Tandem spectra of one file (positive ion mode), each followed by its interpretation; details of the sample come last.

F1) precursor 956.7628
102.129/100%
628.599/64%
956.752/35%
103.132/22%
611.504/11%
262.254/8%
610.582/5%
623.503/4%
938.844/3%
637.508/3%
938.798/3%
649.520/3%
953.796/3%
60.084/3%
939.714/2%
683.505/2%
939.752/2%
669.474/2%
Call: Composition C62H102NO6+; not identified further. A better scan would help confirm this. RT 597 s.

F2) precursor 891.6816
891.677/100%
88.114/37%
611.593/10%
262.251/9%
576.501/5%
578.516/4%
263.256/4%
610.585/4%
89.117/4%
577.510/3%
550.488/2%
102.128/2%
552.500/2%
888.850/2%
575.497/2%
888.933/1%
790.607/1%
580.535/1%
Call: Ion formula probably C55H96KO6+. Another ion of the same compound would help confirm this. RT 599 s.

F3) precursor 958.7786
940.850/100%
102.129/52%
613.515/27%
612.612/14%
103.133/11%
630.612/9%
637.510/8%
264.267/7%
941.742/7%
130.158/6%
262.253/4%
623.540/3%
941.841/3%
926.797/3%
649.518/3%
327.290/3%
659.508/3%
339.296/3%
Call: Ion formula probably C62H104NO6+. RT 604 s.

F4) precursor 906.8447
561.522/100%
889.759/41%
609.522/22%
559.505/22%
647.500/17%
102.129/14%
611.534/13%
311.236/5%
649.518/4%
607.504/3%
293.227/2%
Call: Likely formula C57H108O6 ([M+NH4]+, ion C57H112NO6+). RT 619 s.

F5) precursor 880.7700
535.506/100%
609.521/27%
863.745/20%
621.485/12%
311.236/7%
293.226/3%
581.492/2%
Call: Ion formula probably C57H102NO5+. RT 624 s.
Peak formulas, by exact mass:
- 311.236 C22H31O+
- 535.506 C35H67O3+
- 609.521 C41H69O3+
- 863.745 C57H99O5+ (loss of NH3)

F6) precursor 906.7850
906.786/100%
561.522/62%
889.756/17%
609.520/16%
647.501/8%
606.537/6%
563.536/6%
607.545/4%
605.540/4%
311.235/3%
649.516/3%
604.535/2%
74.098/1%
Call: Ion formula probably C59H104NO5+. Another ion of the same compound would help confirm this. Confidence 0.61. RT 629 s.
Peak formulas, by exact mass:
- 311.235 C22H31O+
- 561.522 C37H69O3+
- 563.536 C37H71O3+
- 607.545 C42H71O2+
- 649.516 C43H69O4+
- 906.786 precursor

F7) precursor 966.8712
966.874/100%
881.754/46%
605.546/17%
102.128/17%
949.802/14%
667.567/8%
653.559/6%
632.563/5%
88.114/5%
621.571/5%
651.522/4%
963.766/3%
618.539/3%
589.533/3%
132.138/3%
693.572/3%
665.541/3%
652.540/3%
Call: Fragments with one fitting formula: 132.138 C7H18NO+, 102.128 C6H16N+. RT 630 s.

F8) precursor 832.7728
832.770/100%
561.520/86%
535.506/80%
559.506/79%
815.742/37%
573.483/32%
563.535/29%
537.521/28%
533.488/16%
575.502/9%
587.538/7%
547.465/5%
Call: Ion formula probably C53H102NO5+. A better scan would help confirm this. RT 631 s.

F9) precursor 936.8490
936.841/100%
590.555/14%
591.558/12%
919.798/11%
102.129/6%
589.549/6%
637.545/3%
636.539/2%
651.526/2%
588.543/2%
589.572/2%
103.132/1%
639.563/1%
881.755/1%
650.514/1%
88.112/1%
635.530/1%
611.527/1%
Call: Fragments with one fitting formula: 102.129 C6H16N+, 88.112 C5H14N+. RT 635 s.

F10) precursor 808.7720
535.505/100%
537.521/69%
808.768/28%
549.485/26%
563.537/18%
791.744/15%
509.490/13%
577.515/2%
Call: Composition C51H102NO5+; not identified further. RT 642 s.

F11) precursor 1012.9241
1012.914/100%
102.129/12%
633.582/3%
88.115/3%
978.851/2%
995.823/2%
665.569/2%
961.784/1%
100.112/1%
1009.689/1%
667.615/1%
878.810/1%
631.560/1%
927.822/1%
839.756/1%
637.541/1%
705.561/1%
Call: Ion formula probably C65H122NO6+. A better scan would help confirm this. Confidence 0.74. RT 643 s.
Peak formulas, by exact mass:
- 633.582 C41H77O4+
- 637.541 C39H73O6+
- 665.569 C41H77O6+

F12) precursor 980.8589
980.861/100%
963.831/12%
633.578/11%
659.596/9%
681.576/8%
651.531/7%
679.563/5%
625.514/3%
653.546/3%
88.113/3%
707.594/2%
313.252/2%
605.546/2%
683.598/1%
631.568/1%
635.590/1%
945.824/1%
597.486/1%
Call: Composition C63H114NO6+; not identified further. Confidence 0.99. RT 648 s.
Peak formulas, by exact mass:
- 313.252 C22H33O+
- 597.486 C39H65O4+
- 631.568 C41H75O4+
- 633.578 C41H77O4+
- 651.531 C43H71O4+
- 659.596 C43H79O4+
- 679.563 C45H75O4+
- 683.598 C45H79O4+
- 707.594 C47H79O4+
- 945.824 C63H109O5+ (loss of H2O + NH3)
- 980.861 precursor

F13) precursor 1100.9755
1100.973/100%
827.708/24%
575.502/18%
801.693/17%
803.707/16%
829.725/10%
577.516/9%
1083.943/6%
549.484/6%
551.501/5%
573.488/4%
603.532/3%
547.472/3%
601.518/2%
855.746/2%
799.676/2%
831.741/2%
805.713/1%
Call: Ion formula probably C69H130NO8+. RT 656 s.

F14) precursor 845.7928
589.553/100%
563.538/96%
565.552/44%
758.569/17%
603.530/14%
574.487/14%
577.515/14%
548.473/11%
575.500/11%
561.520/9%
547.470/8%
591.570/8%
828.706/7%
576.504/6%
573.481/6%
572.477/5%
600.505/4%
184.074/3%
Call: Ion formula probably C55H105O5+. RT 657 s.
Peak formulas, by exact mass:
- 547.470 C35H63O4+
- 563.538 C37H71O3+
- 575.500 C37H67O4+
- 589.553 C39H73O3+
- 591.570 C39H75O3+

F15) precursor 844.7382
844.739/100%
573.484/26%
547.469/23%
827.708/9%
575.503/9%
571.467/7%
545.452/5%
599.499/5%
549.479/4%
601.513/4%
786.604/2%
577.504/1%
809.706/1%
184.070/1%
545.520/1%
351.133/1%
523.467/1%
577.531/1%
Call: Ion formula probably C51H99NNaO6+. Another ion of the same compound would help confirm this. Confidence 0.77. RT 662 s.
Peak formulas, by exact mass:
- 545.452 C33H62NaO4+
- 547.469 C33H64NaO4+
- 571.467 C35H64NaO4+
- 573.484 C35H66NaO4+
- 599.499 C37H68NaO4+
- 601.513 C37H70NaO4+
- 827.708 C51H96NaO6+ (loss of NH3)
- 844.739 precursor

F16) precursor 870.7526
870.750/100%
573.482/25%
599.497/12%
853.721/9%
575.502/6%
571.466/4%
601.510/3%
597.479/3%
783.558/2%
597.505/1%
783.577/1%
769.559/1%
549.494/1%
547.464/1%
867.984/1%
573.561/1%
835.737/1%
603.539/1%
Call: Ion formula probably C53H101NNaO6+. Another ion of the same compound would help confirm this. Confidence 0.77. RT 662 s.
Peak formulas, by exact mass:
- 573.482 C35H66NaO4+
- 597.505 C34H70NaO6+
- 599.497 C37H68NaO4+
- 853.721 C53H98NaO6+ (loss of NH3)
- 870.750 precursor

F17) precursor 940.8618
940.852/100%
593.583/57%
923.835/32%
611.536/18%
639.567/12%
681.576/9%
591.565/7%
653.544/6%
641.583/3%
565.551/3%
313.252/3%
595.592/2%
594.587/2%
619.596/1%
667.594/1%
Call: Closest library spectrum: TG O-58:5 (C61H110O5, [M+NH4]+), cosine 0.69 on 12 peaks; too weak to name it. RT 667 s.

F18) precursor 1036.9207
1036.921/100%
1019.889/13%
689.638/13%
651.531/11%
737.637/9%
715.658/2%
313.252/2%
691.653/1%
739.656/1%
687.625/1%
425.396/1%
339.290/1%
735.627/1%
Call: Composition C67H122NO6+; not identified further. RT 676 s.

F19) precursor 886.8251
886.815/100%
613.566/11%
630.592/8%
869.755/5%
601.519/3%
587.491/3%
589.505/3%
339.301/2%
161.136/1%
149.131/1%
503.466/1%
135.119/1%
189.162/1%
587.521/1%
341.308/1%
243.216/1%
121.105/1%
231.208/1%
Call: Unassigned. RT 685 s.

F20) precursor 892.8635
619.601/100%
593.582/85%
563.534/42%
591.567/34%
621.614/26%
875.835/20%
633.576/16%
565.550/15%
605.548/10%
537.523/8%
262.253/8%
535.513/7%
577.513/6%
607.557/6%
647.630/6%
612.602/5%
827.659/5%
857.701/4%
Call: Composition C57H114NO5+; not identified further. A better scan would help confirm this. RT 686 s.

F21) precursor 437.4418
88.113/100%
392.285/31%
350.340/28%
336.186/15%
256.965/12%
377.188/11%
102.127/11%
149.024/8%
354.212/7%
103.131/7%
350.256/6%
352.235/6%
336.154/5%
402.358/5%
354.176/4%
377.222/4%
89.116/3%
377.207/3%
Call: Fragments with one fitting formula: 102.127 C6H16N+, 88.113 C5H14N+. RT 687 s.

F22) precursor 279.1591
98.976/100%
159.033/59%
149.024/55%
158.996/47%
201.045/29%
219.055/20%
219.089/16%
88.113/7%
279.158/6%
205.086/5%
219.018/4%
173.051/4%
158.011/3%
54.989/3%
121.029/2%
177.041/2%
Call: Probably not a sample metabolite as such: calcium adduct ion, CaC10H27N2O4+. Confidence 0.73. RT 695 s.

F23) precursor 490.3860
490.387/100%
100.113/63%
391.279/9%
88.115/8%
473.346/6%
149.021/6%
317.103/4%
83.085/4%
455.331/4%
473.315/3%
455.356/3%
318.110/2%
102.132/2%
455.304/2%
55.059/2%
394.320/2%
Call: Fragments with one fitting formula: 100.113 C6H14N+, 83.085 C6H11+. RT 700 s.

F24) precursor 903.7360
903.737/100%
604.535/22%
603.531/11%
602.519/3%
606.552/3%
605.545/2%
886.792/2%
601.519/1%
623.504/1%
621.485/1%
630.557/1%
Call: Ion formula probably C57H100NaO6+. Another ion of the same compound would help confirm this. RT 701 s.

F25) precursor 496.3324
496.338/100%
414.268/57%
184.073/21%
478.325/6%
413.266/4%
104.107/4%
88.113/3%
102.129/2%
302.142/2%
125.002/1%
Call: Losses from the precursor: H2O to 478.325. Fragments with one fitting formula: 104.107 C5H14NO+. RT 710 s.

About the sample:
Organism or sample type: Mus musculus
Material: kidney
Health: diabetic
Enos background: +/+
Genotype: db/db
Study: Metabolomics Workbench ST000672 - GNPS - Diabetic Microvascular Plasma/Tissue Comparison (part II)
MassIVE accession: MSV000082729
